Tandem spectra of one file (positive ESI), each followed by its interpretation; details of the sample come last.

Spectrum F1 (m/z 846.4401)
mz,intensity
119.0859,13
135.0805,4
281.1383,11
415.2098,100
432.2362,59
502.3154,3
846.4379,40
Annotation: Tentative composition C48H64NO12+. Another ion of the same compound would help confirm this. Retention time: 0.6 min.
Peak formulas, by exact mass: 846.4379 precursor; 432.2362 C24H34NO6+; 415.2098 C24H31O6+; 281.1383 C15H21O5+; 135.0805 C9H11O+; 119.0859 C9H11+

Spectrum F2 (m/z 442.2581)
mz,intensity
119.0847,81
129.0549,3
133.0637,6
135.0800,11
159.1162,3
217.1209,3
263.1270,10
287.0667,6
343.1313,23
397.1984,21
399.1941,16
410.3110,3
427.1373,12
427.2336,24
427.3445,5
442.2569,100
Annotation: By mass alone: 135.0800 C9H11O+, 119.0847 C9H11+. Ranked ion formulas (unconfirmed): C26H36NO5+, score 0.15. Retention time: 0.9 min.

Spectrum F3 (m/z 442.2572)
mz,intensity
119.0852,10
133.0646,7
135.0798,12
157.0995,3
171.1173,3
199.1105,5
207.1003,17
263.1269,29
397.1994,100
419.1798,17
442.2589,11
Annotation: Tentative composition C26H36NO5+. Retention time: 1.2 min.
Peak formulas, by exact mass: 442.2589 precursor; 397.1994 C24H29O5+; 263.1269 C15H19O4+; 207.1003 C12H15O3+; 199.1105 C14H15O+; 135.0798 C9H11O+; 133.0646 C9H9O+; 119.0852 C9H11+

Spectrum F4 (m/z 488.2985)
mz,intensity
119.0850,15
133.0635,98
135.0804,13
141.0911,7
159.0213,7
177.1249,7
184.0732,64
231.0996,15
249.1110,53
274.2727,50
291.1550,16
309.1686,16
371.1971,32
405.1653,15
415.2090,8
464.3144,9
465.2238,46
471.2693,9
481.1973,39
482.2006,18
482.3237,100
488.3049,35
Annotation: By mass alone: 141.0911 C8H13O2+, 135.0804 C9H11O+, 119.0850 C9H11+. Retention time: 1.3 min.

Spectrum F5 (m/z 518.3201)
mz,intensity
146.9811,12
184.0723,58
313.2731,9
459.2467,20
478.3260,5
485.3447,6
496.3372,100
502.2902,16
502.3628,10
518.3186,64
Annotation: Composition C24H50NNaO7P+; not identified further. Retention time: 1.5 min.
Peak formulas, by exact mass: 518.3186 precursor; 502.2902 C23H46NNaO7P+; 459.2467 C21H41NaO7P+; 313.2731 C19H37O3+; 146.9811 C2H5NaO4P+

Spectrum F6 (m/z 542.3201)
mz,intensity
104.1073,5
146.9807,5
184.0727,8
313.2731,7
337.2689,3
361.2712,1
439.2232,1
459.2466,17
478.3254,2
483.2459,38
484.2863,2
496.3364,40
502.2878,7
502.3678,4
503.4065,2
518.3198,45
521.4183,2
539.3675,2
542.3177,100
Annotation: By mass alone: 104.1073 C5H14NO+. Ranked ion formulas (unconfirmed): C26H50NNaO7P+, score 0.24. Retention time: 1.5 min.

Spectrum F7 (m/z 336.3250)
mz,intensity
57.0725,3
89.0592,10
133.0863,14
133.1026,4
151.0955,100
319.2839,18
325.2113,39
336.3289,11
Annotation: Tentative composition C22H42NO+. This spectrum alone may not be enough to confirm it. Much of the strong signal is not assigned to this ion. Retention time: 1.9 min.

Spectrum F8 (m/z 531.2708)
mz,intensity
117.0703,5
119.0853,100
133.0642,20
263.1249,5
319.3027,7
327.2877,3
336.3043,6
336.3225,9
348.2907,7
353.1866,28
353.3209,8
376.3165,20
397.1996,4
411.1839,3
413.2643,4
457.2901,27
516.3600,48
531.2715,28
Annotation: Tentative composition C33H39O6+. Another ion of the same compound would help confirm this. Retention time: 2.1 min.

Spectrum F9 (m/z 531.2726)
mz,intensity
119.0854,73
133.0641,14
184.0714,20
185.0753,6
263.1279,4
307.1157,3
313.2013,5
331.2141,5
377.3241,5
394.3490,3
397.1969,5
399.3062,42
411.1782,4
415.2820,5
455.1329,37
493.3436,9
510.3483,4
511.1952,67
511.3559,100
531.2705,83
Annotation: Tentative composition C33H39O6+. Another ion of the same compound would help confirm this. Retention time: 2.2 min.

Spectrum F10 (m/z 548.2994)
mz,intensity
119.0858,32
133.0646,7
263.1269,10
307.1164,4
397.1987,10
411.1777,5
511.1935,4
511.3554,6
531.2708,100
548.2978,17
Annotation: Ion C33H42NO6+, likely [M+NH4]+ of C33H38O6; structure open. Retention time: 2.2 min.
Peak formulas, by exact mass: 548.2978 precursor; 531.2708 C33H39O6+; 411.1777 C24H27O6+; 397.1987 C24H29O5+; 263.1269 C15H19O4+; 133.0646 C9H9O+; 119.0858 C9H11+

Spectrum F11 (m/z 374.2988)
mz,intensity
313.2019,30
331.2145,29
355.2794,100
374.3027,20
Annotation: Tentative composition C22H41NNaO2+. Another ion of the same compound would help confirm this. Much of the strong signal is not assigned to this ion. Retention time: 2.3 min.

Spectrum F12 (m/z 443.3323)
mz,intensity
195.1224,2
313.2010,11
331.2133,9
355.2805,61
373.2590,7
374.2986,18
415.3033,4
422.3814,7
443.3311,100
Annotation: Tentative composition C23H48NaO6+. This scan alone may not settle the call. Retention time: 2.3 min.
Peak formulas, by exact mass: 443.3311 precursor; 415.3033 C21H44NaO6+; 355.2805 C19H40NaO4+

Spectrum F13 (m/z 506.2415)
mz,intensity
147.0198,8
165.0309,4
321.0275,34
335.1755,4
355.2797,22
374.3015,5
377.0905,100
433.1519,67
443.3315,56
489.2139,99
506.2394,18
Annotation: Ion C23H42NO7P2+, likely [M+NH4]+ of C23H38O7P2; structure open. Retention time: 2.3 min.
Peak formulas, by exact mass: 506.2394 precursor; 489.2139 C23H39O7P2+; 433.1519 C19H31O7P2+; 377.0905 C15H23O7P2+; 321.0275 C11H15O7P2+; 165.0309 C5H10O4P+; 147.0198 C5H8O3P+
Ranked candidates for C23H38O7P2 [M+NH4]+: CC(C)(C)c1cc(C(C)(C)C)c(OP2OCC3(CO2)COP(=O)(O)OC3)c(C(C)(C)C)c1 (in silico) 0.18; not listed 0.82

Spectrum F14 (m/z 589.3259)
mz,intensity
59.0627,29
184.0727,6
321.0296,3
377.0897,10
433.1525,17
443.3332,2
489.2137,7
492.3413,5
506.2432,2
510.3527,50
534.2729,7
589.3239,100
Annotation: Tentative composition C35H45N2O6+. Another ion of the same compound would help confirm this. Retention time: 2.3 min.

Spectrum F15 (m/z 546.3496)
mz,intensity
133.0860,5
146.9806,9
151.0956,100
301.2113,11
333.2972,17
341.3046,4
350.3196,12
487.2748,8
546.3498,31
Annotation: Ion C26H54NNaO7P+, likely [M+Na]+ of C26H54NO7P; structure open. Likely class: Glycerophospholipids. This scan alone may not settle the call. Retention time: 2.3 min.
Peak formulas, by exact mass: 546.3498 precursor; 341.3046 C21H41O3+; 151.0956 C6H15O4+; 146.9806 C2H5NaO4P+

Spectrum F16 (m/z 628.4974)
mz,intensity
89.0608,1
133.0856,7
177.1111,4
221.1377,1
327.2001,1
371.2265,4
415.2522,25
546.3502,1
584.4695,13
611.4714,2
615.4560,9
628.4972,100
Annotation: Ion C32H70NO10+, likely [M+NH4]+ of C32H66O10; structure open. Retention time: 2.3 min.
Peak formulas, by exact mass: 628.4972 precursor; 611.4714 C32H67O10+; 415.2522 C18H39O10+; 371.2265 C16H35O9+; 327.2001 C14H31O8+; 221.1377 C10H21O5+; 177.1111 C8H17O4+; 133.0856 C6H13O3+
Ranked candidates for C32H66O10 [M+NH4]+: CCCCCCCCCCCCCCOCCOCCOCCOCCOCCOCCOCCOCCOCCO 0.40; CCCCCCCCCCCCC(C)OCCOCCOCCOCCOCCOCCOCCOCCOCCO (in silico) 0.03; not listed 0.57

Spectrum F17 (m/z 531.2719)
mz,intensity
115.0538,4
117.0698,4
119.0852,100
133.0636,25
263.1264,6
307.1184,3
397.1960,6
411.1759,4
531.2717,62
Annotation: Tentative composition C33H39O6+. Another ion of the same compound would help confirm this. Retention time: 2.4 min.
Peak formulas, by exact mass: 531.2717 precursor; 397.1960 C31H25+; 263.1264 C15H19O4+; 133.0636 C9H9O+; 119.0852 C9H11+; 117.0698 C9H9+

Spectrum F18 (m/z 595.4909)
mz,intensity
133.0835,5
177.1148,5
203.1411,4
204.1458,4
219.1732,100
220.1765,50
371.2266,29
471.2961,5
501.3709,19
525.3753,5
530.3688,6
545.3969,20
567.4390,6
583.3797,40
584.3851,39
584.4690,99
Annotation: Tentative composition C36H67O6+. Another ion of the same compound would help confirm this. Much of the strong signal is not assigned to this ion. Retention time: 2.5 min.

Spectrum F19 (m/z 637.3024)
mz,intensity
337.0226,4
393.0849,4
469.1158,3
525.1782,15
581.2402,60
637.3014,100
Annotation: Tentative composition C33H51O8P2+. Another ion of the same compound would help confirm this. Retention time: 2.7 min.
Peak formulas, by exact mass: 637.3014 precursor; 581.2402 C29H43O8P2+; 525.1782 C25H35O8P2+; 469.1158 C21H27O8P2+; 393.0849 C15H23O8P2+; 337.0226 C11H15O8P2+

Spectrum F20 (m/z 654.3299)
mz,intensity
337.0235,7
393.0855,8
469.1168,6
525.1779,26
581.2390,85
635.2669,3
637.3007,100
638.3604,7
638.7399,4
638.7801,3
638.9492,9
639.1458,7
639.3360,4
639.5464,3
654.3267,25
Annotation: Tentatively CC(C)(C)c1ccc(OP2(=O)OCC3(CO2)COP(=O)(Oc2ccc(C(C)(C)C)cc2C(C)(C)C)OC3)c(C(C)(C)C)c1 (C33H50O8P2, [M+NH4]+). Retention time: 2.7 min.
Peak formulas, by exact mass: 654.3267 precursor; 637.3007 C33H51O8P2+; 581.2390 C29H43O8P2+; 525.1779 C25H35O8P2+; 469.1168 C21H27O8P2+; 393.0855 C15H23O8P2+; 337.0235 C11H15O8P2+
Ranked candidates for C33H50O8P2 [M+NH4]+: CC(C)(C)c1ccc(OP2(=O)OCC3(CO2)COP(=O)(Oc2ccc(C(C)(C)C)cc2C(C)(C)C)OC3)c(C(C)(C)C)c1 0.63; not listed 0.37

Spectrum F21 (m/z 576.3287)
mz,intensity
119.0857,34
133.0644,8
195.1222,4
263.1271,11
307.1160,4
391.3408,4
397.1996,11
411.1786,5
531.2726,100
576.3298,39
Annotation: Mass differences fit C2H7N to 531.2726. Ranked ion formulas (unconfirmed): C35H46NO6+, score 0.67; C28H51NO9P+, score 0.08. Assuming C35H46NO6+: main product ions: 531.2726 C33H39O6+, 411.1786 C24H27O6+, 397.1996 C24H29O5+, 263.1271 C15H19O4+, 195.1222 C8H19O5+, 133.0644 C9H9O+, 119.0857 C9H11+. Retention time: 2.8 min.

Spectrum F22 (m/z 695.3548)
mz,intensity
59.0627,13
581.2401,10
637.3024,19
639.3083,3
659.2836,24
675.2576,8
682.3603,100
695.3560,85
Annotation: Tentative composition C35H57N2O8P2+. Another ion of the same compound would help confirm this. Much of the strong signal is not assigned to this ion. Retention time: 2.8 min.

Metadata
Source: Homo sapiens
Material: plasma
Study: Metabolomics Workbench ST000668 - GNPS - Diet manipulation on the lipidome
Keywords: Metabolomics Workbench, ST000668, MS analysis
